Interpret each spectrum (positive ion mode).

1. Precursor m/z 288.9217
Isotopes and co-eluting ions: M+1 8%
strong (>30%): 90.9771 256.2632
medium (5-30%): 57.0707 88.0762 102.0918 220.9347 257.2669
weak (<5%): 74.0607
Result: Likely inorganic or metal-containing ion. This scan alone may not settle the call. Retention time: 9.7 min. Energy setting: 40.

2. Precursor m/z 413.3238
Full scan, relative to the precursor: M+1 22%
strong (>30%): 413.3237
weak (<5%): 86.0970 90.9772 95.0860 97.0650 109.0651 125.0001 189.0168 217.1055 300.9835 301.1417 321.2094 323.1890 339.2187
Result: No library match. No confident formula. Fragments with one fitting formula: 109.0651 C7H9O+, 95.0860 C7H11+, 86.0970 C5H12N+. Commonly read as 86.0970 (leucine or isoleucine immonium), though other structures fit. Retention time: 9.7 min. Energy setting: 40.

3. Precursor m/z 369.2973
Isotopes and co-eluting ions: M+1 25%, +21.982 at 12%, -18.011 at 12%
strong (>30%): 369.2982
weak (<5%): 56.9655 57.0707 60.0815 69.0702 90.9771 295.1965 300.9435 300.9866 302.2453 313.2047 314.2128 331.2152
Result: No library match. No confident formula. Fragments with one fitting formula: 69.0702 C5H9+, 60.0815 C3H10N+, 57.0707 C4H9+. Retention time: 9.7 min. Energy setting: 40.

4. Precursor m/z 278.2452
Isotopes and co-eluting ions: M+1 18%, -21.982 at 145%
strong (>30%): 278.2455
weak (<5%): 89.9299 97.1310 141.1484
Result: Ion formula C16H33NNaO+; adduct and structure open. This ion alone may not settle the call. Retention time: 9.7 min. Energy setting: 40.

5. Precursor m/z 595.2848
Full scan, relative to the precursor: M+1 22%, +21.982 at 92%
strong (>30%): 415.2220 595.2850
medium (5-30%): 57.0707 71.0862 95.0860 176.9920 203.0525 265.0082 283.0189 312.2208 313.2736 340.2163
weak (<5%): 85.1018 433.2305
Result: Likely the lipid LPI 16:0 (C25H49O12P, [M+Na]+). Retention time: 9.7 min. Energy setting: 40.
Peak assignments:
- 595.2850 = C25H49NaO12P+ precursor
- 415.2220 = C19H37NaO6P+
- 313.2736 = C19H37O3+
- 283.0189 = C6H13NaO9P+
- 265.0082 = C6H11NaO8P+
- 203.0525 = C6H12NaO6+
- 176.9920 = C3H7NaO5P+
- 95.0860 = C7H11+
- 85.1018 = C6H13+
- 71.0862 = C5H11+
- 57.0707 = C4H9+

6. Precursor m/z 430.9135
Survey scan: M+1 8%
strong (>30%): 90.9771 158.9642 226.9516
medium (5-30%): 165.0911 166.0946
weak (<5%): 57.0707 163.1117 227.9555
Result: Likely inorganic or metal-containing ion. Retention time: 9.7 min. Energy setting: 40.

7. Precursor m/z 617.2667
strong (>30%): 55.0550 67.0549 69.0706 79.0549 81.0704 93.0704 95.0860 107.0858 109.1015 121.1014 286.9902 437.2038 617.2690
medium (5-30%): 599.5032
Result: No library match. No confident formula. Mass differences fit C6H12O6 to 437.2038. Fragments with one fitting formula: 121.1014 C9H13+, 109.1015 C8H13+, 107.0858 C8H11+, 95.0860 C7H11+, 93.0704 C7H9+, 81.0704 C6H9+, 79.0549 C6H7+, 69.0706 C5H9+, 67.0549 C5H7+, 55.0550 C4H7+. The spectrum may be mixed. Retention time: 9.7 min. Energy setting: 40.

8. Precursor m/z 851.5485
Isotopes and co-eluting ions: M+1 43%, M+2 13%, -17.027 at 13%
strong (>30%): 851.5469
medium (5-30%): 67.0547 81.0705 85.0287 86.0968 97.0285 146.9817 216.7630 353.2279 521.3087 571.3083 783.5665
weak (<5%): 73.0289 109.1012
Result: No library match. No confident formula. Fragments with one fitting formula: 109.1012 C8H13+, 86.0968 C5H12N+, 85.0287 C4H5O2+, 81.0705 C6H9+, 73.0289 C3H5O2+, 67.0547 C5H7+. Retention time: 9.7 min. Energy setting: 40.

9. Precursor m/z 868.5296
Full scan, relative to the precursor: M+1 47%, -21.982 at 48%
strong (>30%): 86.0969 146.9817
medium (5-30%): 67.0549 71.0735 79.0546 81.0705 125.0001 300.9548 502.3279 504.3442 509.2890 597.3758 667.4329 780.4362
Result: Tentatively the lipid PC 36:4;O4 (C44H80NO12P, [M+Na]+). Retention time: 9.7 min. Energy setting: 40.
Peak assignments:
- 146.9817 = C2H5NaO4P+
- 86.0969 = C5H12N+
- 81.0705 = C6H9+
- 79.0546 = C6H7+
- 67.0549 = C5H7+

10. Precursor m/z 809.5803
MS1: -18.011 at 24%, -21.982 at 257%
strong (>30%): 86.0969 146.9819 626.5163 750.5074 809.5781
medium (5-30%): 67.0549 69.0704 71.0736 81.0703 95.0860 184.0740 215.2691 300.9722 625.5080
Result: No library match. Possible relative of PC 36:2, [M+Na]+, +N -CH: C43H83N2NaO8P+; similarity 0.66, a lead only. No confident formula. Mass differences fit C3H9N to 750.5074. Fragments with one fitting formula: 95.0860 C7H11+, 86.0969 C5H12N+, 81.0703 C6H9+, 69.0704 C5H9+, 67.0549 C5H7+. Retention time: 9.7 min. Energy setting: 40.

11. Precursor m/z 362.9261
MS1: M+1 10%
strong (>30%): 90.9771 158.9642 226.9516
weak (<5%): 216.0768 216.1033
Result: Likely inorganic or metal-containing ion. Retention time: 9.7 min. Energy setting: 40.

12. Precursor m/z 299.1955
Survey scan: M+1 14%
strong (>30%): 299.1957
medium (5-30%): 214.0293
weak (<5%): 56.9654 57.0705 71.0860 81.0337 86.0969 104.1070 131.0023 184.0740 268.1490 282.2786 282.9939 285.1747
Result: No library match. No confident formula. Fragments with one fitting formula: 104.1070 C5H14NO+, 86.0969 C5H12N+, 81.0337 C5H5O+, 71.0860 C5H11+, 57.0705 C4H9+. Commonly read as 104.1070 (choline), though other structures fit. Retention time: 9.8 min. Energy setting: 40.

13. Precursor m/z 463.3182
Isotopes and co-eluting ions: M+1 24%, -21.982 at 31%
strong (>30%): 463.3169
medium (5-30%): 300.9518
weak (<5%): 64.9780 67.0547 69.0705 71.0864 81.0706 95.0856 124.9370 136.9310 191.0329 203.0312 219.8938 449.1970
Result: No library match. No confident formula. Fragments with one fitting formula: 95.0856 C7H11+, 81.0706 C6H9+, 71.0864 C5H11+, 69.0705 C5H9+, 67.0547 C5H7+. Retention time: 9.8 min. Energy setting: 40.

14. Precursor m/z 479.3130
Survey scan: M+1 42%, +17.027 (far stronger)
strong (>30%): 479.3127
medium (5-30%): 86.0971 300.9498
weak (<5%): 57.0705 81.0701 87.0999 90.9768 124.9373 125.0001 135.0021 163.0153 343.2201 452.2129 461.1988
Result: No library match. No confident formula. Fragments with one fitting formula: 86.0971 C5H12N+, 81.0701 C6H9+, 57.0705 C4H9+. Retention time: 9.8 min. Energy setting: 40.

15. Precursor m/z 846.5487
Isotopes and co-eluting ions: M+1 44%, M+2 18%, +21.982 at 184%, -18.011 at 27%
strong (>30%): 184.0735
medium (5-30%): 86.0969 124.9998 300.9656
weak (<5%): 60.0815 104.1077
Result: Tentatively the lipid PC 36:4;O4 (C44H80NO12P, [M+H]+). Retention time: 9.8 min. Energy setting: 40.
Peak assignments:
- 184.0735 = C5H15NO4P+
- 124.9998 = C2H6O4P+
- 86.0969 = C5H12N+

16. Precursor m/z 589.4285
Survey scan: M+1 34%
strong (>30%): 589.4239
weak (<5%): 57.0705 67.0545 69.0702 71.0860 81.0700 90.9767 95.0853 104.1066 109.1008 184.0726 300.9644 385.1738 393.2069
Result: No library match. No confident formula. Fragments with one fitting formula: 109.1008 C8H13+, 104.1066 C5H14NO+, 95.0853 C7H11+, 81.0700 C6H9+, 71.0860 C5H11+, 69.0702 C5H9+, 67.0545 C5H7+, 57.0705 C4H9+. Commonly read as 104.1066 (choline), though other structures fit. Retention time: 9.8 min. Energy setting: 40.

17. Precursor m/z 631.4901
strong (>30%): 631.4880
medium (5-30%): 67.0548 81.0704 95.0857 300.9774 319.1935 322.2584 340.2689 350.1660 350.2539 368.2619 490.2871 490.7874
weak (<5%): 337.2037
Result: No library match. No confident formula. Fragments with one fitting formula: 95.0857 C7H11+, 81.0704 C6H9+, 67.0548 C5H7+. The spectrum may be mixed. Retention time: 9.8 min. Energy setting: 40.

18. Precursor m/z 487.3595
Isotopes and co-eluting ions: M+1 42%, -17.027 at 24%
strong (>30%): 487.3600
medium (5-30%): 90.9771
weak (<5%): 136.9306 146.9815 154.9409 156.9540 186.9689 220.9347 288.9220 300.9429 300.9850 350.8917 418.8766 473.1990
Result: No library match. No confident formula. Retention time: 9.8 min. Energy setting: 40.

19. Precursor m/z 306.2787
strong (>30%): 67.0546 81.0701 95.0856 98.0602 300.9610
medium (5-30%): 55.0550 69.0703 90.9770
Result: Ion formula C20H36NO+; adduct and structure open. The spectrum may be mixed. Retention time: 9.8 min. Energy setting: 40.
Peak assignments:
- 98.0602 = C5H8NO+
- 95.0856 = C7H11+
- 81.0701 = C6H9+
- 69.0703 = C5H9+
- 67.0546 = C5H7+
- 55.0550 = C4H7+
Chance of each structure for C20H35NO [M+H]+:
- 0.15 2-[(8Z,11Z)-heptadeca-8,11-dienyl]-4,5-dihydro-1,3-oxazole, CCCCCC=CCC=CCCCCCCCC1=NCCO1
- 0.85 not listed

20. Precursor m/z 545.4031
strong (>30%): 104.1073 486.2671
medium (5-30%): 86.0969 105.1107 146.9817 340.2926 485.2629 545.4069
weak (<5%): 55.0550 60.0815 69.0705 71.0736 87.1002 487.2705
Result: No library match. No confident formula. Fragments with one fitting formula: 104.1073 C5H14NO+, 86.0969 C5H12N+. Commonly read as 104.1073 (choline), 86.0969 (leucine or isoleucine immonium), though other structures fit. The spectrum may be mixed. Retention time: 9.8 min. Energy setting: 40.

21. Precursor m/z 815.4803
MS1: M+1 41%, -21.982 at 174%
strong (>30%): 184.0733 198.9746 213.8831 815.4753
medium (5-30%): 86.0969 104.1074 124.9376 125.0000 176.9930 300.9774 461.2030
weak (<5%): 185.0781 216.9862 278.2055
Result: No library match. No confident formula. Fragments with one fitting formula: 104.1074 C5H14NO+, 86.0969 C5H12N+. Retention time: 9.8 min. Energy setting: 40.

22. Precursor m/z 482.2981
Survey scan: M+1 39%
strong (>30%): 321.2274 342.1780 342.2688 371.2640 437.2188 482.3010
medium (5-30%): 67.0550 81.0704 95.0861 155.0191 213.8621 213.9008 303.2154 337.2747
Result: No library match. No confident formula. Fragments with one fitting formula: 95.0861 C7H11+, 81.0704 C6H9+, 67.0550 C5H7+. Retention time: 9.8 min. Energy setting: 40.

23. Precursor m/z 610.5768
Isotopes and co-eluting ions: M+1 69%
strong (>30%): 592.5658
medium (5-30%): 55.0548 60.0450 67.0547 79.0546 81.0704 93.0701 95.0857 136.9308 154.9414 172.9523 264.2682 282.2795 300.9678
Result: Ion formula probably C38H76NO4+. Retention time: 9.8 min. Energy setting: 40.
Peak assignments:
- 592.5658 = C38H74NO3+ (loss of H2O)
- 282.2795 = C18H36NO+
- 264.2682 = C18H34N+
- 95.0857 = C7H11+
- 93.0701 = C7H9+
- 81.0704 = C6H9+
- 79.0546 = C6H7+
- 67.0547 = C5H7+
- 60.0450 = C2H6NO+
- 55.0548 = C4H7+

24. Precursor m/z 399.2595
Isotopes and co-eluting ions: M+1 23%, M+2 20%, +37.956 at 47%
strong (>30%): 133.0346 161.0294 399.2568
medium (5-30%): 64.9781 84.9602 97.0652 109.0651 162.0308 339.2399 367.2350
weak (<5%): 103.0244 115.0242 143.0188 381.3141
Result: Ion formula probably C19H35N4O5+. This spectrum alone may not be enough to confirm it. Retention time: 9.8 min. Energy setting: 40.

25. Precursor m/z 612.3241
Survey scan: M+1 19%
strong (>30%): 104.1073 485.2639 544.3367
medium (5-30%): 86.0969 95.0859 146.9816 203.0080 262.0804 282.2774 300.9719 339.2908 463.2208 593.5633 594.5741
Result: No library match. No confident formula. Fragments with one fitting formula: 104.1073 C5H14NO+, 95.0859 C7H11+, 86.0969 C5H12N+. Commonly read as 104.1073 (choline), 86.0969 (leucine or isoleucine immonium), though other structures fit. Retention time: 9.8 min. Energy setting: 40.

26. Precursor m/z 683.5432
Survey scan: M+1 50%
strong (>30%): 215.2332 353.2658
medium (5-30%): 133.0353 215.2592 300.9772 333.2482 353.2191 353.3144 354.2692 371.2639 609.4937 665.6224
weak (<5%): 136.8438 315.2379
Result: Ion formula probably C38H76NaO8+. This scan alone may not settle the call. Retention time: 9.8 min. Energy setting: 40.
Peak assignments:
- 353.2658 = C19H38NaO4+
- 353.2191 = C16H33O8+

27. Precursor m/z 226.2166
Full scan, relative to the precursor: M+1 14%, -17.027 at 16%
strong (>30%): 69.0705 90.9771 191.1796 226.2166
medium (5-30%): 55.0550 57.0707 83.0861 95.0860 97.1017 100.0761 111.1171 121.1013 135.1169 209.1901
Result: Tentatively the lipid FA 14:1 amide (C14H27NO, [M+H]+). Retention time: 9.8 min. Energy setting: 40.
Peak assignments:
- 226.2166 = C14H28NO+ precursor
- 209.1901 = C14H25O+ (loss of NH3)
- 191.1796 = C14H23+ (loss of H2O + NH3)
- 121.1013 = C9H13+
- 111.1171 = C8H15+
- 100.0761 = C5H10NO+
- 97.1017 = C7H13+
- 95.0860 = C7H11+
- 83.0861 = C6H11+
- 69.0705 = C5H9+
- 57.0707 = C4H9+
- 55.0550 = C4H7+

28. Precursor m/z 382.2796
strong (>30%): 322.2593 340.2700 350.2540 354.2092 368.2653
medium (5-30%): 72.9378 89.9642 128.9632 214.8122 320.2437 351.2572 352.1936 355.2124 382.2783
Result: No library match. No confident formula. Mass differences fit CH4O to 350.2540, C2H2O to 340.2700, C2H4O2 to 322.2593. Retention time: 9.8 min. Energy setting: 40.

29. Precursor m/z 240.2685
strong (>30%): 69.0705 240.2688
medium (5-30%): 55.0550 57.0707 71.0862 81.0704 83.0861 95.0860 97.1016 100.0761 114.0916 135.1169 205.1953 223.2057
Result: C16H34N+; most likely C16H33N as [M+H]+. No structure assigned. The spectrum may be mixed. Retention time: 9.8 min. Energy setting: 40.
Peak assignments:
- 240.2688 = C16H34N+ precursor
- 97.1016 = C7H13+
- 95.0860 = C7H11+
- 83.0861 = C6H11+
- 81.0704 = C6H9+
- 71.0862 = C5H11+
- 69.0705 = C5H9+
- 57.0707 = C4H9+
- 55.0550 = C4H7+

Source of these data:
Source: Triticum aestivum
Instrument: Thermo Q Exactive HF-X Orbitrap
This injection: extract: 80% methanol; method: positive polarity, C18; material: grain; strain: Zhengmai 7698; cultivar: ZM7698; sample source: wheat grains
Project: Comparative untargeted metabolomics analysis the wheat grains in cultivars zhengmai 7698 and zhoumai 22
